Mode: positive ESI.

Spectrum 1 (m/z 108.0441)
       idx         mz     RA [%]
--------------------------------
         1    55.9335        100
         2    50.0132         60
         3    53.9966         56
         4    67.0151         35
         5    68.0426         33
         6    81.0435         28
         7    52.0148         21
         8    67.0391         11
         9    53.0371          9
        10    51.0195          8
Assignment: Composition C6H6NO+; not identified further. A better scan would help confirm this. Much of the strong signal is not assigned to this ion. RT 26 s.

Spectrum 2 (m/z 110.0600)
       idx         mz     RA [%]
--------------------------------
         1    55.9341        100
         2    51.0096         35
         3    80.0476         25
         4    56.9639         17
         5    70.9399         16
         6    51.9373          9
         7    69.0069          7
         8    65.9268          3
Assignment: C6H8NO+; most likely C6H7NO as [M+H]+. No structure assigned. Much of the strong signal is not assigned to this ion. RT 26 s.

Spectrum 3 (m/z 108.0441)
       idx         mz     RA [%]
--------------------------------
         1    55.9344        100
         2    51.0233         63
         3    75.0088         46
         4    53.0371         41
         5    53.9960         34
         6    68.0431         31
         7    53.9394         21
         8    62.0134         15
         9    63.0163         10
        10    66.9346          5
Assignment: Ion formula probably C6H6NO+. RT 24 s.
Peak formulas, by exact mass: 51.0233 C4H3+ loss of C2H3NO | 53.0371 C4H5+ loss of C2HNO | 53.9960 C2NO+ loss of C4H6

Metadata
Organism: Antarctic bacteria
MS platform: Agilent QTOF
Medium: M2
Title: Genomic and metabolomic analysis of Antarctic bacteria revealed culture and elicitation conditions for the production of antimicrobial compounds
